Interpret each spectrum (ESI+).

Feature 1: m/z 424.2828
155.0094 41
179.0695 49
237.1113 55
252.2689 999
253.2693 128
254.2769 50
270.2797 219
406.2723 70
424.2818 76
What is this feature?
Peaks explained: 406.2723 C20H41NO5P+, 270.2797 C17H36NO+, 252.2689 C17H34N+, 155.0094 C3H8O5P+. Probably LPE O-15:1, C20H42NO6P, as [M+H]+. Elutes at 374 s.

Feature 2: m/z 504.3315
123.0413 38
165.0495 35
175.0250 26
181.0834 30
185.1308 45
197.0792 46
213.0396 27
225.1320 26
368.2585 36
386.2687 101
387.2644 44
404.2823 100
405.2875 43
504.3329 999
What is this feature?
Tentative composition C27H47NNaO6+. This scan alone may not settle the call. Elutes at 288 s.

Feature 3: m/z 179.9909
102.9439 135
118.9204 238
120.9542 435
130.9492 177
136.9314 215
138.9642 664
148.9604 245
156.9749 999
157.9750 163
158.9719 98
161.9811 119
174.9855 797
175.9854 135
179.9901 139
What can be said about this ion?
Reads as inorganic or metal-containing ion. Elutes at 14 s.

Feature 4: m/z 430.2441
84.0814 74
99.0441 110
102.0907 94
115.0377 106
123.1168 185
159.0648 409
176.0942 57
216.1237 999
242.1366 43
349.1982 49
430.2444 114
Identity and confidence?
Likely COC(=O)CCC(=O)OCCN1C(C)(C)CC(OC(=O)CCC(=O)OC)CC1(C)C (C21H35NO8, [M+H]+). Class: Carboxylic acids and derivatives. Elutes at 209 s.
Possible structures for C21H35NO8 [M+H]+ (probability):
COC(=O)CCC(=O)OCCN1C(C)(C)CC(OC(=O)CCC(=O)OC)CC1(C)C 0.78
something else 0.22

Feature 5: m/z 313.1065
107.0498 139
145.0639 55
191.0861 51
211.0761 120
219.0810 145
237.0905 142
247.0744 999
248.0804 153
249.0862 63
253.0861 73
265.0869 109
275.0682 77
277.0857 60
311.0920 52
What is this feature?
Peaks explained: 265.0869 C17H13O3+, 247.0744 C17H11O2+, 237.0905 C16H13O2+, 219.0810 C16H11O+, 211.0761 C14H11O2+, 107.0498 C7H7O+. Likely formula C18H16O5 ([M+H]+, ion C18H17O5+). Elutes at 209 s.

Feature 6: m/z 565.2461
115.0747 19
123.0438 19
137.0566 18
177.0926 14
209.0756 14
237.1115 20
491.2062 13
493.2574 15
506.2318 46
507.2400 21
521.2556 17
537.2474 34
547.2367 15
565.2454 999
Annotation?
Losses from the precursor: H2O to 547.2367, CO2 to 521.2556. Tentative composition C33H33N4O5+. Elutes at 417 s.
Possible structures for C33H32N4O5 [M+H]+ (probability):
C=CC1=C(C)c2nc1cc1[nH]c(cc3nc(cc4[nH]c([o+]2)c(C=C)c4C)C(C)=C3CCC(=O)O)c(CCC(=O)[O-])c1C 0.21
something else 0.79

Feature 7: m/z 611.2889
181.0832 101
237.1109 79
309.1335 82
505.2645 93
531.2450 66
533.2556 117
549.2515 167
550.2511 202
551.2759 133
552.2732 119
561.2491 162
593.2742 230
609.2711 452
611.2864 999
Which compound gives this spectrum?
Main product ions: 593.2742 C35H37N4O5+, 561.2491 C34H33N4O4+, 549.2515 C33H33N4O4+. Likely formula C35H38N4O6 ([M+H]+, ion C35H39N4O6+). Class: Tetrapyrroles and derivatives. Elutes at 471 s.
Possible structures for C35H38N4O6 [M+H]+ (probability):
CCc1c2[nH]c(c1C)C=C1NC(=C3c4[nH]c(c(C)c4C(=O)C3C(=O)OC)C=c3[nH]c(c(C=O)c3CC)=C2)C(CCC(=O)O)C1C 0.20
C=CC1=C2C=c3[nH]c(c(CC)c3C)=Cc3[nH]c4c(c3C)C(=O)C(C(=O)OC)C4=C3NC(=CC4(N2)OC14C)C(C)C3CCC(=O)O 0.04
something else 0.76

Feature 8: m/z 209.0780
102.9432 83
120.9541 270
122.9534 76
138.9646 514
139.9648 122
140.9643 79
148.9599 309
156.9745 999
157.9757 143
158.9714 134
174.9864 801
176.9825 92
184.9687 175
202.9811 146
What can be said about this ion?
Reads as inorganic or metal-containing ion. Elutes at 13 s.

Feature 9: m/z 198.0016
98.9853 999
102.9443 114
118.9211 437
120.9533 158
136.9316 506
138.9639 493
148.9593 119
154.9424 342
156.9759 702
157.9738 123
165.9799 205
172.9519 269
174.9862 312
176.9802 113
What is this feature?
Reads as inorganic or metal-containing ion. Elutes at 16 s.

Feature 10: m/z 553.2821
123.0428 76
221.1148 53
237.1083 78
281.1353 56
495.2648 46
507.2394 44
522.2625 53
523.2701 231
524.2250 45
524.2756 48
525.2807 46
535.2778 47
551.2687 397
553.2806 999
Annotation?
Losses from the precursor: CH2O to 523.2701, C2H6O to 507.2394. Tentative composition C30H42NaO8+. This scan alone may not settle the call. Elutes at 410 s.

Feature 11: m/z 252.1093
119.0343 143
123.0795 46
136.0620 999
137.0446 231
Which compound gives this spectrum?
[M+H]+ of C10H13N5O3; best candidate, uncertain: Deoxyadenosine, Nc1ncnc2c1ncn2C1CC(O)C(CO)O1. Elutes at 24 s.
Possible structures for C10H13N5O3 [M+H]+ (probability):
Deoxyadenosine, Nc1ncnc2c1ncn2C1CC(O)C(CO)O1 0.59
5'-deoxyadenosine, CC1OC(n2cnc3c(N)ncnc32)C(O)C1O 0.04
cordycepin, Nc1ncnc2c1ncn2C1OC(CO)CC1O 0.04
something else 0.33

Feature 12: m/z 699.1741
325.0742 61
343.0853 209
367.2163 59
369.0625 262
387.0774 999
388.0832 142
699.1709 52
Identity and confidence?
Ranked ion formulas (unconfirmed): C34H35O14S+ (score 0.14, explains 100%). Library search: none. Elutes at 226 s.

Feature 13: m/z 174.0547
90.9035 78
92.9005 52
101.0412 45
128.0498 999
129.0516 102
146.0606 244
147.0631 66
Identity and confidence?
Losses from the precursor: CO to 146.0606, CH2O2 to 128.0498. Peaks explained: 146.0606 C9H8NO+, 128.0498 C9H6N+. [M+H]+ of C10H7NO2; best candidate, uncertain: 2-quinolinecarboxylic acid, O=C(O)c1ccc2ccccc2n1. Elutes at 83 s.
Possible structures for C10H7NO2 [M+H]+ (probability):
2-quinolinecarboxylic acid, O=C(O)c1ccc2ccccc2n1 0.64
something else 0.36

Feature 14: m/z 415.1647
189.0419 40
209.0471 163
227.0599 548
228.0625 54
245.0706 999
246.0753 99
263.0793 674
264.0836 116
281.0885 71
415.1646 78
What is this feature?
Ranked ion formulas (unconfirmed): C17H27N4O6S+ (score 0.08, explains 100%). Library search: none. Elutes at 214 s.

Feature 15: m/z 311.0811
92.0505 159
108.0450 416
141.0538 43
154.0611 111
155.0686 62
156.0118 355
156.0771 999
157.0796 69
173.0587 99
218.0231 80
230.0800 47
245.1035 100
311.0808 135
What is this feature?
Fragments: 245.1035 C12H13N4O2+, 156.0771 C6H10N3O2+, 156.0118 C6H6NO2S+, 154.0611 C6H8N3O2+, 108.0450 C6H6NO+, 92.0505 C6H6N+. Likely Sulfadimethoxine, COc1cc(NS(=O)(=O)c2ccc(N)cc2)nc(OC)n1 (C12H14N4O4S, [M+H]+). Class: Benzene and substituted derivatives. Elutes at 233 s.
Possible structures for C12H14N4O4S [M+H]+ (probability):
Sulfadimethoxine, COc1cc(NS(=O)(=O)c2ccc(N)cc2)nc(OC)n1 0.79
sulphamoprine, COc1cc(OC)nc(NS(=O)(=O)c2ccc(N)cc2)n1 0.09
Sulfadoxine, COc1ncnc(NS(=O)(=O)c2ccc(N)cc2)c1OC 0.05
something else 0.07

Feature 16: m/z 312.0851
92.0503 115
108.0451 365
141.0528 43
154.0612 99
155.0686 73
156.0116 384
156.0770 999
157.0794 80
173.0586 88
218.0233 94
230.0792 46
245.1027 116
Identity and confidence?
Likely Sulfadimethoxine, COc1cc(NS(=O)(=O)c2ccc(N)cc2)nc(OC)n1 (C12H14N4O4S, [M+H]+). Class: Benzene and substituted derivatives. What was isolated is the M+1 isotope of that ion. Elutes at 232 s.

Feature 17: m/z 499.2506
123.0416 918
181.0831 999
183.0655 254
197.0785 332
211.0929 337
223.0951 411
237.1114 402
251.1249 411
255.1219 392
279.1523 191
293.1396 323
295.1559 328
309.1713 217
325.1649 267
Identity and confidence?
Formula: undetermined. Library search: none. Elutes at 470 s.

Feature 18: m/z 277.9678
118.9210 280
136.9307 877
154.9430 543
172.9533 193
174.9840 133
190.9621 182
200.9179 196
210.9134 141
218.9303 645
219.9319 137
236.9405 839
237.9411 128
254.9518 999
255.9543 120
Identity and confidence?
Reads as inorganic or metal-containing ion. Elutes at 17 s.

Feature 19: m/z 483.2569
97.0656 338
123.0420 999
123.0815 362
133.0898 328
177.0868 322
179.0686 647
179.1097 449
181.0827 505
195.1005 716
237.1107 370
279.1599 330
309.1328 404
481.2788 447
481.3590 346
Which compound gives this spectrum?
Low-mass fragments fit 123.0815 C8H11O+, 97.0656 C6H9O+. Formula: undetermined. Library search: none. Elutes at 449 s.

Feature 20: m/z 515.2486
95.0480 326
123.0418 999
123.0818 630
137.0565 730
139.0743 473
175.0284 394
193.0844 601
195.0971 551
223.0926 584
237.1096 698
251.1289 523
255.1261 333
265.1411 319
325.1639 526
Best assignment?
Tentative composition C23H40NaO11+. This scan alone may not settle the call. Elutes at 429 s.

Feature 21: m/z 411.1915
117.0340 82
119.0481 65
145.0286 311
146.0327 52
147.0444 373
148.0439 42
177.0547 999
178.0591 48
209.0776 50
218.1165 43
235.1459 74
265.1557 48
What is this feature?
Assigned ions: 177.0547 C10H9O3+, 147.0444 C9H7O2+, 145.0286 C9H5O2+, 117.0340 C8H5O+. Likely COc1cc(C=CC(=O)NCCCCNC(=O)C=Cc2ccc(O)cc2)ccc1O (C23H26N2O5, [M+H]+). Class: Cinnamic acids and derivatives. Elutes at 243 s.
Possible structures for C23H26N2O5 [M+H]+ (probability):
COc1cc(C=CC(=O)NCCCCNC(=O)C=Cc2ccc(O)cc2)ccc1O 0.72
Coumaroyl feruloylputrescine, COc1cc(C=CC(=O)N(CCCCN)C(=O)C=Cc2ccc(O)cc2)ccc1O 0.04
something else 0.24

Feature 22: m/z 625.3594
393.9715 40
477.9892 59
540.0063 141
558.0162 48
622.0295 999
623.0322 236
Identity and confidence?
Ion formula C34H49N4O7+; adduct and structure open. This scan alone may not settle the call. Much of the strong signal is not assigned to this ion. Elutes at 250 s.

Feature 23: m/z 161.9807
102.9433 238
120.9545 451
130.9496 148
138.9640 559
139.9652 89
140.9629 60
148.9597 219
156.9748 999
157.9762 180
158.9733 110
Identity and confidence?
Reads as inorganic or metal-containing ion. Elutes at 16 s.

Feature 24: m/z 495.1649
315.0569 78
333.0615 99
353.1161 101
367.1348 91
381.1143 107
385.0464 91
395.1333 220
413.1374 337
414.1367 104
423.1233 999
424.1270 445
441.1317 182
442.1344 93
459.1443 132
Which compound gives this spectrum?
Losses from the precursor: 2 H2O to 459.1443, 3 H2O to 441.1317. Fragment formulas: 441.1317 C27H21O6+, 423.1233 C27H19O5+, 413.1374 C26H21O5+, 395.1333 C19H23O9+. Tentative composition C27H27O9+. Elutes at 234 s.

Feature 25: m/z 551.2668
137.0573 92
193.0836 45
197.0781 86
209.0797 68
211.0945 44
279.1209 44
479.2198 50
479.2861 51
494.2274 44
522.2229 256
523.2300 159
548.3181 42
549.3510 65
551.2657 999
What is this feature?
Likely formula C33H34N4O4 ([M+H]+, ion C33H35N4O4+). Class: Tetrapyrroles and derivatives. This scan alone may not settle the call. Elutes at 420 s.
Possible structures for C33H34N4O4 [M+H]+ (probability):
CCCC1=C(C)c2cc3nc(cc4[nH]c(cc5[nH]c6c(c1n2)C(=O)OC(=O)c6c5C)C(CC)C4C)C(C(C)=O)=C3C 0.12
CCC1=C(C)C2=NC1=CC1=NC3=C(C(=O)OC(=O)C3=C1C)C1=NC(=CC3=NC(=C2)C(CC)=C3C)C(C)C1CCCO (in silico) 0.03
something else 0.85

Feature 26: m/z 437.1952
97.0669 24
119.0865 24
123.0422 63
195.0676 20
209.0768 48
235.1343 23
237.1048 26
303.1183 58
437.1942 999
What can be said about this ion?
Tentative composition C24H30NaO6+. This scan alone may not settle the call. Elutes at 342 s.

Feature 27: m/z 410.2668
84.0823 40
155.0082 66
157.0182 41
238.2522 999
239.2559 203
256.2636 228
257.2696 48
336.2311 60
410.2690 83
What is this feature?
Likely formula C19H40NO6P ([M+H]+, ion C19H41NO6P+). This scan alone may not settle the call. Elutes at 358 s.

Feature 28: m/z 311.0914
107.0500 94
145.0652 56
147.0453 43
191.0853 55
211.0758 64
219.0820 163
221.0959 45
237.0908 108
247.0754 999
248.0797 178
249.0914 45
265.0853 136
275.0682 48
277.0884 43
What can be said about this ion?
Losses from the precursor: CH2O2 to 265.0853, CH2O2 + H2O to 247.0754, C2H2O3 to 237.0908. Main product ions: 265.0853 C17H13O3+, 247.0754 C17H11O2+, 237.0908 C16H13O2+, 219.0820 C16H11O+, 211.0758 C14H11O2+, 107.0500 C7H7O+. Likely formula C18H14O5 ([M+H]+, ion C18H15O5+). Elutes at 210 s.

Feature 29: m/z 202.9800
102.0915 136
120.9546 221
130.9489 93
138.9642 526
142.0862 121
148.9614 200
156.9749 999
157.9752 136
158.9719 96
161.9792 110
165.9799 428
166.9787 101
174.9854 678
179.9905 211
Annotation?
Reads as inorganic or metal-containing ion. Elutes at 15 s.

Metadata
Species: Ceratotherium simum simum
Instrument: maXis
Study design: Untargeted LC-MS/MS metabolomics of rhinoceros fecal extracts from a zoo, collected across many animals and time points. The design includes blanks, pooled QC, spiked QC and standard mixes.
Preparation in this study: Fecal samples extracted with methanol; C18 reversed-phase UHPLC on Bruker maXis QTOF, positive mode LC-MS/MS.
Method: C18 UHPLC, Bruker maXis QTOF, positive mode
Extract: methanol
Material: feces
Study: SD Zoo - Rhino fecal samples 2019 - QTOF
